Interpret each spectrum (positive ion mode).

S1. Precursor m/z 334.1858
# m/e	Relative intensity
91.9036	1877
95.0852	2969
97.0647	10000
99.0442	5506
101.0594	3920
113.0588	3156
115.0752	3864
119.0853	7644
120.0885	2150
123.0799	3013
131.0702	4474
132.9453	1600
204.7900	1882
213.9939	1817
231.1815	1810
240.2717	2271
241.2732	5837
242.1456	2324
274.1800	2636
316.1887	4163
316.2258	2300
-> Ion formula probably C15H28NO7+. The call may need more than this one scan. (p = 0.77). RT = 8.6 min.
Fragment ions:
  131.0702 C6H11O3+
  123.0799 C8H11O+
  119.0853 C9H11+
  115.0752 C6H11O2+
  113.0588 C6H9O2+
  101.0594 C5H9O2+
  99.0442 C5H7O2+
  97.0647 C6H9O+
  95.0852 C7H11+

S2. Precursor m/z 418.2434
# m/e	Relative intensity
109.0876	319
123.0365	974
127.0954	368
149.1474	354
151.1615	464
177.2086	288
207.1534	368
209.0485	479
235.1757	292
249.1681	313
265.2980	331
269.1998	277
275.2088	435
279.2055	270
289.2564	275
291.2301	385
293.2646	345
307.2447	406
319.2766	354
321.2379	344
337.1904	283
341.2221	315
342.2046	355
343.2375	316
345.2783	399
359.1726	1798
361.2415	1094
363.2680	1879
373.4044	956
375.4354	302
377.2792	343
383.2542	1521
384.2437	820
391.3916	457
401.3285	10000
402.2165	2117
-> Ion formula probably C20H36NO8+. A better scan would help confirm this. Much of the strong signal is not assigned to this ion. RT = 8.8 min

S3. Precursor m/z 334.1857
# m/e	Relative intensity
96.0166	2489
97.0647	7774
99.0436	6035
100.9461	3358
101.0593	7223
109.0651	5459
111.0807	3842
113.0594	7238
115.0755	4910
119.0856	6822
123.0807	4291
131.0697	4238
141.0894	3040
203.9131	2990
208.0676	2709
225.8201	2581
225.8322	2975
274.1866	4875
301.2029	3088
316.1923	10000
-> Ion formula probably C15H28NO7+. The call may need more than this one scan. (p = 0.79). RT = 8.9 min.
Fragment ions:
  131.0697 C6H11O3+
  123.0807 C8H11O+
  119.0856 C9H11+
  115.0755 C6H11O2+
  113.0594 C6H9O2+
  111.0807 C7H11O+
  109.0651 C7H9O+
  101.0593 C5H9O2+
  99.0436 C5H7O2+
  97.0647 C6H9O+

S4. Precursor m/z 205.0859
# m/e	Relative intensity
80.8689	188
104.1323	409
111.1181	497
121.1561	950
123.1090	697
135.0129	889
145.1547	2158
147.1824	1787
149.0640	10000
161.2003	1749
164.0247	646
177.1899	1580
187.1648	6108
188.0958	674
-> Ion formula probably C12H13O3+. A better scan would help confirm this. Much of the strong signal is not assigned to this ion. RT = 8.7 min

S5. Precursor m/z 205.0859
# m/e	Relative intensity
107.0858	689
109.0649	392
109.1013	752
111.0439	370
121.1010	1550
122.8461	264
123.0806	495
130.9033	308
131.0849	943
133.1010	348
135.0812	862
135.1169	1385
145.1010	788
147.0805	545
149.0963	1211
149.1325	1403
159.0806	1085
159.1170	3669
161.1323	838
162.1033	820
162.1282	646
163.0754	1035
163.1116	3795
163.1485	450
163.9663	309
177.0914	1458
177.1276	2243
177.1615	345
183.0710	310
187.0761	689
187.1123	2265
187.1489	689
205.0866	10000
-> Ion formula probably C12H13O3+. A better scan would help confirm this. RT = 8.7 min

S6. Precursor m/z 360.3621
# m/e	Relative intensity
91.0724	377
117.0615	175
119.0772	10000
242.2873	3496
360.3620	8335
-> Composition C25H46N+; not identified further. A better scan would help confirm this. Much of the strong signal is not assigned to this ion. RT = 8.8 min

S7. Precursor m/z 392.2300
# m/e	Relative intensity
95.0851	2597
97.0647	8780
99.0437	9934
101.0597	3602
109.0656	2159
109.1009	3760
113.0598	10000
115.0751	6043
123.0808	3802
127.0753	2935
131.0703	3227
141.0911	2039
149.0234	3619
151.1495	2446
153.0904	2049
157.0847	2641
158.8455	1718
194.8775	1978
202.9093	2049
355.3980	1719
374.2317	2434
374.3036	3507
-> Low-mass fragments fit 141.0911 C8H13O2+, 131.0703 C6H11O3+, 127.0753 C7H11O2+, 123.0808 C8H11O+, 115.0751 C6H11O2+, 113.0598 C6H9O2+, 109.1009 C8H13+, 101.0597 C5H9O2+, 97.0647 C6H9O+, 95.0851 C7H11+. RT = 8.7 min

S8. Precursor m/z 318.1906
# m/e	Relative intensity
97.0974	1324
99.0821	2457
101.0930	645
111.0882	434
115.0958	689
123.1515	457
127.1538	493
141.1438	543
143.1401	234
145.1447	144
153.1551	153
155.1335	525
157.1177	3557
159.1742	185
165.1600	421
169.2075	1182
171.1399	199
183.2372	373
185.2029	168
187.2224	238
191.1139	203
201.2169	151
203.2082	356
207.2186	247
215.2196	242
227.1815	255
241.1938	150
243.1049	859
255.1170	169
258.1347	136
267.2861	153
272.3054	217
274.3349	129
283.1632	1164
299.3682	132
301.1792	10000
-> Composition C15H28NO6+; not identified further. A better scan would help confirm this. Much of the strong signal is not assigned to this ion. RT = 8.9 min

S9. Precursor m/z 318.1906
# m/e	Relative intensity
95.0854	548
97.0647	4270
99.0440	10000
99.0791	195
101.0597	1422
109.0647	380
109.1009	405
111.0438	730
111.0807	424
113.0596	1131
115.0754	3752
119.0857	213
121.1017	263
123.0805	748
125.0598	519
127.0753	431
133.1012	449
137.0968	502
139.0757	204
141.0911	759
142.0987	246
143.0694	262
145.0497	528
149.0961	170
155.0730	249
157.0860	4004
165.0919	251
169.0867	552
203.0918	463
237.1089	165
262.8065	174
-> Ion C15H28NO6+, likely [M+NH4]+ of C15H24O6; structure open. (p = 0.88). RT = 8.7 min.
Fragment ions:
  203.0918 C9H15O5+
  169.0867 C9H13O3+
  157.0860 C8H13O3+
  145.0497 C6H9O4+
  141.0911 C8H13O2+
  137.0968 C9H13O+
  133.1012 C10H13+
  127.0753 C7H11O2+
  125.0598 C7H9O2+
  123.0805 C8H11O+
  115.0754 C6H11O2+
  113.0596 C6H9O2+
  111.0807 C7H11O+
  111.0438 C6H7O2+
  109.1009 C8H13+
  101.0597 C5H9O2+
  99.0440 C5H7O2+
  97.0647 C6H9O+
  95.0854 C7H11+
Ranked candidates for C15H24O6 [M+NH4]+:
  CC=COC1C(C2COC(C)(C)O2)OC2OC(C)(C)OC21: 0.11
  other: 0.89

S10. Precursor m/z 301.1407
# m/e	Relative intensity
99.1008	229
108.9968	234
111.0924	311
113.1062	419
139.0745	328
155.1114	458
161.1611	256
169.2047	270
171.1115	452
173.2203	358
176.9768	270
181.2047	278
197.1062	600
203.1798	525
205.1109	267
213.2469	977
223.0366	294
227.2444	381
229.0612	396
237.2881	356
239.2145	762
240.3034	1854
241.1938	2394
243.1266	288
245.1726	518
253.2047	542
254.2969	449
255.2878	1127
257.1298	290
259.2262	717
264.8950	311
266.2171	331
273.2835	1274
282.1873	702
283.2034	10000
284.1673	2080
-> Composition C16H22NaO4+; not identified further. This ion alone may not settle the call. Much of the strong signal is not assigned to this ion. RT = 8.7 min

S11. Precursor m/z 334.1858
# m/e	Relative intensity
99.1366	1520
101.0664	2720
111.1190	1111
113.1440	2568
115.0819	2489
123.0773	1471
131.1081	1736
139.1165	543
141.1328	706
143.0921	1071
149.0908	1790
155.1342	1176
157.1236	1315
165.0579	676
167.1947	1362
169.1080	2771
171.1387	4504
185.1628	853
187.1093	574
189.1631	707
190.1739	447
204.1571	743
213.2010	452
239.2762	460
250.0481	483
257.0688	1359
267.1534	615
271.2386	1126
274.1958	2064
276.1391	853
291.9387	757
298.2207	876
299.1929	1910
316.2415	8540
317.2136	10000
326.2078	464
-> Mass differences fit C8H13NO5 to 131.1081. Low-mass fragments fit 171.1387 C10H19O2+, 169.1080 C7H13N4O+, 143.0921 C5H11N4O+. RT = 8.7 min

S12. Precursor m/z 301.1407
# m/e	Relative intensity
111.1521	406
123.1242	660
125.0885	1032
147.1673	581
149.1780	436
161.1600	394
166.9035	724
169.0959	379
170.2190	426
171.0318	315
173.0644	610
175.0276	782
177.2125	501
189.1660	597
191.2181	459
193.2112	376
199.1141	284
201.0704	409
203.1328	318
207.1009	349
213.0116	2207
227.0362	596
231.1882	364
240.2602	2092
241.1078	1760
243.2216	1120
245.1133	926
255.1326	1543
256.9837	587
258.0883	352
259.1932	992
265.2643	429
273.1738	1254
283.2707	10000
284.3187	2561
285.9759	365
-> Composition C16H22NaO4+; not identified further. This ion alone may not settle the call. Much of the strong signal is not assigned to this ion. RT = 8.8 min

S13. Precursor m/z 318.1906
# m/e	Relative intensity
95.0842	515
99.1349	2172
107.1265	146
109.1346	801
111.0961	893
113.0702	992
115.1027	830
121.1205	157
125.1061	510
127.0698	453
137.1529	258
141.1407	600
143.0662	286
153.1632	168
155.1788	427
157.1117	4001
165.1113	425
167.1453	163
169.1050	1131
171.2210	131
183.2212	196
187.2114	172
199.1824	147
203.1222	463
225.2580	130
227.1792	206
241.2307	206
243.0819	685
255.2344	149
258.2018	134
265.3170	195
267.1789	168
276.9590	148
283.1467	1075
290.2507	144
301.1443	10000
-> Composition C15H28NO6+; not identified further. A better scan would help confirm this. Much of the strong signal is not assigned to this ion. RT = 8.7 min

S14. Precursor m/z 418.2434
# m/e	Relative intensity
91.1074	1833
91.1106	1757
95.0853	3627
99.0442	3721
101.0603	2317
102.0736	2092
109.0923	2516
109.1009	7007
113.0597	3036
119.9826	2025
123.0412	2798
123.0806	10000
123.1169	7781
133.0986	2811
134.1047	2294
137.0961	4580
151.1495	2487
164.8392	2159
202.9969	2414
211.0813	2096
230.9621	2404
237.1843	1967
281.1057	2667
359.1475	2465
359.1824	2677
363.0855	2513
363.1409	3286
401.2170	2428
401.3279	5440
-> Ion formula probably C20H36NO8+. A better scan would help confirm this. (p = 0.78). RT = 8.8 min.
Fragment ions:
  401.2170 C20H33O8+ (loss of NH3)
  237.1843 C15H25O2+
  211.0813 C7H15O7+
  137.0961 C9H13O+
  123.1169 C9H15+
  123.0806 C8H11O+
  113.0597 C6H9O2+
  109.1009 C8H13+
  101.0603 C5H9O2+
  99.0442 C5H7O2+
  95.0853 C7H11+

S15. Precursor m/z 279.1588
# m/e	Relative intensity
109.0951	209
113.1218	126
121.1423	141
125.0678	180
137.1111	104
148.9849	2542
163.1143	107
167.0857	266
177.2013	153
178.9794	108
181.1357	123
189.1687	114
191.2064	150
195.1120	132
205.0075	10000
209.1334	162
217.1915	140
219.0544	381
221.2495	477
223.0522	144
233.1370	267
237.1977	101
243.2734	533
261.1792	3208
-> Composition C16H23O4+; not identified further. A better scan would help confirm this. Much of the strong signal is not assigned to this ion. RT = 8.8 min

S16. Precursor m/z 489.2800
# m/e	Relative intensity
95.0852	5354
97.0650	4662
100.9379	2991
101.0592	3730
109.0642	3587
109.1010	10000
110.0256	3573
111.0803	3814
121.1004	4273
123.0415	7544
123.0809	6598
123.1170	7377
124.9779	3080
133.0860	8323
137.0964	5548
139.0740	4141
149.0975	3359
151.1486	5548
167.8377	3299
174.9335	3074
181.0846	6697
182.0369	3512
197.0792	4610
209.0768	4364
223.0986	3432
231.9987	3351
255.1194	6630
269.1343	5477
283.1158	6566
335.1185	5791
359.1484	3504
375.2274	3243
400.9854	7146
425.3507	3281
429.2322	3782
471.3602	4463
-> Ion formula probably C26H42NaO7+. A better scan would help confirm this. (p = 0.69). RT = 8.9 min.
Fragment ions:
  283.1158 C12H20NaO6+
  255.1194 C11H20NaO5+
  197.0792 C8H14NaO4+
  151.1486 C11H19+
  137.0964 C9H13O+
  123.1170 C9H15+
  123.0809 C8H11O+
  123.0415 C5H8NaO2+
  121.1004 C9H13+
  111.0803 C7H11O+
  109.1010 C8H13+
  109.0642 C7H9O+
  101.0592 C5H9O2+
  97.0650 C6H9O+
  95.0852 C7H11+

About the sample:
Organism: Homo sapiens
Mass spectrometer: LTQ Orbitrap Velos
Preparation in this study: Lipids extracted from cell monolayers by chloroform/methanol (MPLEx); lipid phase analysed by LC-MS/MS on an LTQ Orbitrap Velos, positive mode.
Extract: chloroform/methanol lipid phase (MPLEx)
Treatment: mock infection (no virus)
Method: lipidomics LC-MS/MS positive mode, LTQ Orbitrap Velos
Material: hepatocarcinoma cell line cells
Time: 72 h
Project: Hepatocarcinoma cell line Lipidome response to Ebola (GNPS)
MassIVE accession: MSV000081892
